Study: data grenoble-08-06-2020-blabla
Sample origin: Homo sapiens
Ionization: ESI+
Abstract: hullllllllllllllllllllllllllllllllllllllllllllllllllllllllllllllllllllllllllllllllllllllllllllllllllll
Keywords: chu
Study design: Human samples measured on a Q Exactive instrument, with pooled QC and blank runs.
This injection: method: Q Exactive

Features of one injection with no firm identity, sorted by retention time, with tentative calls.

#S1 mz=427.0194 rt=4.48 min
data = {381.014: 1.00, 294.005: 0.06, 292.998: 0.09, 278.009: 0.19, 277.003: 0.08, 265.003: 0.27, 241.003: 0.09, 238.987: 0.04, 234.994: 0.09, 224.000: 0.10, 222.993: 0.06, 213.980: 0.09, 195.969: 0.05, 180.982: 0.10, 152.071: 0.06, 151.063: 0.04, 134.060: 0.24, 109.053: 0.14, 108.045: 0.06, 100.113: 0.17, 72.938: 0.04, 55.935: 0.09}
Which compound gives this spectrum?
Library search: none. No formula scored well. Small ions: 152.071 C8H10NO2+, 108.045 C6H6NO+, 100.113 C6H14N+.

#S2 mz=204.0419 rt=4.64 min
data = {181.011: 0.07, 162.055: 0.17, 160.076: 0.04, 158.062: 0.02, 145.049: 0.15, 144.102: 0.03, 144.065: 0.06, 134.060: (0.08, "C8H8NO+ (loss of CH3KO)"), 98.060: (0.04, "C5H8NO+"), 85.029: (1.00, "C4H5O2+"), 60.082: 0.17, 60.045: (0.31, "C2H6NO+")}
What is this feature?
Best ion formula, uncertain: C9H11KNO2+. This ion alone may not settle the call. Estimated probability 0.64.

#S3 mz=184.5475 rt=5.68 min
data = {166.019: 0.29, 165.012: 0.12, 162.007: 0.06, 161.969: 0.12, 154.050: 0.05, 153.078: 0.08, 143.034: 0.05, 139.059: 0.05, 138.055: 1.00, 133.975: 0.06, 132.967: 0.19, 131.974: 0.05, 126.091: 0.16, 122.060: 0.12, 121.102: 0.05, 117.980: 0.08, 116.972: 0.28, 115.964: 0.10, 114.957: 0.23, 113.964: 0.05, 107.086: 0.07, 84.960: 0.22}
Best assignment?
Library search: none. No formula scored well.

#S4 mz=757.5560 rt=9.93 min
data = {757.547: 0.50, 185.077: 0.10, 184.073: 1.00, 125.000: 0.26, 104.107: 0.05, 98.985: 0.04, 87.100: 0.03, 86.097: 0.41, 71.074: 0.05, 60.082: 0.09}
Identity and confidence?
Lipid PC 34:3 (C42H78NO8P, [M+H]+); chains and positions are not fixed. What was isolated is the M+1 isotope of that ion. Estimated probability 0.92.

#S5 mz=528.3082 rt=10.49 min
data = {528.308: (1.00, "C27H47NO7P+ precursor"), 510.297: 0.13, 387.288: 0.08, 356.293: 0.02, 145.101: (0.02, "C11H13+"), 133.101: (0.02, "C10H13+"), 131.085: (0.03, "C10H11+"), 121.101: (0.02, "C9H13+"), 119.086: (0.04, "C9H11+"), 117.070: (0.02, "C9H9+"), 107.086: (0.03, "C8H11+"), 105.070: (0.04, "C8H9+"), 98.984: (0.04, "H4O4P+"), 95.086: (0.05, "C7H11+"), 93.070: (0.06, "C7H9+"), 91.055: (0.07, "C7H7+"), 81.070: (0.06, "C6H9+"), 79.055: (0.06, "C6H7+"), 69.071: (0.02, "C5H9+"), 67.055: (0.08, "C5H7+"), 62.061: (0.11, "C2H8NO+"), 55.055: (0.03, "C4H7+")}
What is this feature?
Ion formula C27H47NO7P+; adduct and structure open. Likely class: Glycerophospholipids. Estimated probability 1.00.

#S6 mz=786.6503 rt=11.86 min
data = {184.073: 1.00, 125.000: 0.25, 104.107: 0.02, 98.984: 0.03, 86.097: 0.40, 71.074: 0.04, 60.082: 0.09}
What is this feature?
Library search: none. No formula scored well. Small ions: 86.097 C5H12N+, 60.082 C3H10N+.

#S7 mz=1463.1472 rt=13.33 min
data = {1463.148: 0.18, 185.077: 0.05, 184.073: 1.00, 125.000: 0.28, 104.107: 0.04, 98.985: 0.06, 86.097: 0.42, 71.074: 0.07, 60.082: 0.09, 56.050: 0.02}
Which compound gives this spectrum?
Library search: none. No formula scored well. Small ions: 86.097 C5H12N+, 60.082 C3H10N+.

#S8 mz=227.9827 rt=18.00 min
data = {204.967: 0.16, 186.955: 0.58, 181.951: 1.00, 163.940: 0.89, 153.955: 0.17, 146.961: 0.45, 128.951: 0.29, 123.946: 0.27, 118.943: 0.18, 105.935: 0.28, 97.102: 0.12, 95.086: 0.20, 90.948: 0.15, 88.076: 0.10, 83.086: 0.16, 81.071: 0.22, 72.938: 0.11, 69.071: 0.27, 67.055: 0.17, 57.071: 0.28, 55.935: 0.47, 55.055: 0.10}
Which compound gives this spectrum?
Reads as inorganic or metal-containing ion. Estimated probability 0.80.
